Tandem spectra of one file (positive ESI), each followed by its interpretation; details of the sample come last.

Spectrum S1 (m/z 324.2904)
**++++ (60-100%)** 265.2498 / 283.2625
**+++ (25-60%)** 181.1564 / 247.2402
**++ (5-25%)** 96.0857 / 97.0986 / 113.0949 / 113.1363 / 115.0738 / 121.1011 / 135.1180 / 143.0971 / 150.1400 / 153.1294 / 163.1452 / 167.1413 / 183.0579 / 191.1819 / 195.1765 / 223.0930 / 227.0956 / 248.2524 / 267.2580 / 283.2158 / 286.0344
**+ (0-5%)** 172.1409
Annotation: Tentative composition C20H38NO2+. Much of the strong signal is not assigned to this ion. Retention time: 458 s.

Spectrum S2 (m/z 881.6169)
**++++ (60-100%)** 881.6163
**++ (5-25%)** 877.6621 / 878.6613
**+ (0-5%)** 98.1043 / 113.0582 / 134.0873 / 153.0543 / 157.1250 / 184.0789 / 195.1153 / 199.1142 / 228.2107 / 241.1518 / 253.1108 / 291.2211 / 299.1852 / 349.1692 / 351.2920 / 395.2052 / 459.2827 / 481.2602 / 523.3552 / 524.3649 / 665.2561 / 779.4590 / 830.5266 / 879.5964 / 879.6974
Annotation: Tentative composition C44H90NaO15+. Another ion of the same compound would help confirm this. Retention time: 459 s.

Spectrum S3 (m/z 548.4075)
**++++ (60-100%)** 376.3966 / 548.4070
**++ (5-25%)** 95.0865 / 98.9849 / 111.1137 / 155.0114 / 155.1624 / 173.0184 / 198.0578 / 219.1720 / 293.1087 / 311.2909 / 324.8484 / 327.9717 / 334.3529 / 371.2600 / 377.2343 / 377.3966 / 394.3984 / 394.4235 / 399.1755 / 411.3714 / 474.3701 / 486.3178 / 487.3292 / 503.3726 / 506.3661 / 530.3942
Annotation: Tentative composition C29H59NO6P+. Retention time: 466 s.

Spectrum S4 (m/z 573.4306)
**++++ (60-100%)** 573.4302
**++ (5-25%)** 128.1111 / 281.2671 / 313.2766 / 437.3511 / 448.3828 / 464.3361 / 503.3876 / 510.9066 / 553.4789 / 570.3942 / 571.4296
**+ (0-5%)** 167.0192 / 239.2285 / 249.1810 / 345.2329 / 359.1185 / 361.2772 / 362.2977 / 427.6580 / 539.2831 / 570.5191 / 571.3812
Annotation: Tentative composition C30H62NaO8+. Another ion of the same compound would help confirm this. Retention time: 469 s.

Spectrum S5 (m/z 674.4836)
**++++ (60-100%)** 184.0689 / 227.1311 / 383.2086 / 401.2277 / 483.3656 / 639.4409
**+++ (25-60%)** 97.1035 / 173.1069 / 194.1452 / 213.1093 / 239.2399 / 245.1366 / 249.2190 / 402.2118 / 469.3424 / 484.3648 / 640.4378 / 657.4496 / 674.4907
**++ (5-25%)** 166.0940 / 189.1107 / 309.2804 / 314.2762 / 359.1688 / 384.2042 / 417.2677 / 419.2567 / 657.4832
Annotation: The ion is C36H68NO10+. This scan alone may not settle the call. Retention time: 477 s.

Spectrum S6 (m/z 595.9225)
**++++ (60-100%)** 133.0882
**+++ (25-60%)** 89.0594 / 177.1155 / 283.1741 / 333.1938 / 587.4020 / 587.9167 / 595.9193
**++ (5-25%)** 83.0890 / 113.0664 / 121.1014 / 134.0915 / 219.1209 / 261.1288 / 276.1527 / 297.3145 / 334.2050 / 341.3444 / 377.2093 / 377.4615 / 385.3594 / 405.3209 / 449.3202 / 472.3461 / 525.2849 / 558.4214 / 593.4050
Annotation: Low-mass fragments fit 121.1014 C9H13+, 89.0594 C4H9O2+. Often a marker: 89.0594 (polyethylene glycol unit); isomers are possible. Retention time: 483 s.

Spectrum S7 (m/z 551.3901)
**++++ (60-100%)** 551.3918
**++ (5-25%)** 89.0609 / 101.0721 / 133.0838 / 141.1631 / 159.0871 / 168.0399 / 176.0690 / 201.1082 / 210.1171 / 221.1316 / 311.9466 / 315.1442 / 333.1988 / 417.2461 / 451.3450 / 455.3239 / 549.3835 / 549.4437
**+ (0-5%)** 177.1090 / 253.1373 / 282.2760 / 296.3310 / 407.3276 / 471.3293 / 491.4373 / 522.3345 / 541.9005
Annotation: Low-mass fragments fit 141.1631 C10H21+, 101.0721 C4H9N2O+. Retention time: 488 s.

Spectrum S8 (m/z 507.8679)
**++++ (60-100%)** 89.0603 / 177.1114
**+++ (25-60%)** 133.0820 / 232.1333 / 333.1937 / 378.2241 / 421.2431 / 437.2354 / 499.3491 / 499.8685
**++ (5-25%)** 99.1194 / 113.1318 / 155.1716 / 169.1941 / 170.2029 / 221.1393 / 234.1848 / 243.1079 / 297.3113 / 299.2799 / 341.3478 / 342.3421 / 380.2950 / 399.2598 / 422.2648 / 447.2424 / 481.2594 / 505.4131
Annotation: Low-mass fragments fit 169.1941 C12H25+, 113.1318 C8H17+, 89.0603 C4H9O2+. Often a marker: 89.0603 (polyethylene glycol unit); isomers are possible. Retention time: 488 s.

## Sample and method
Organism: Homo sapiens
MS platform: maXis
Preparation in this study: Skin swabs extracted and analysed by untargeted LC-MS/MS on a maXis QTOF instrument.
Sample metadata: material: skin swab; clinical group: psoriasis
Title: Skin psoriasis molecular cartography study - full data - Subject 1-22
Tags: Skin, Psoriasis
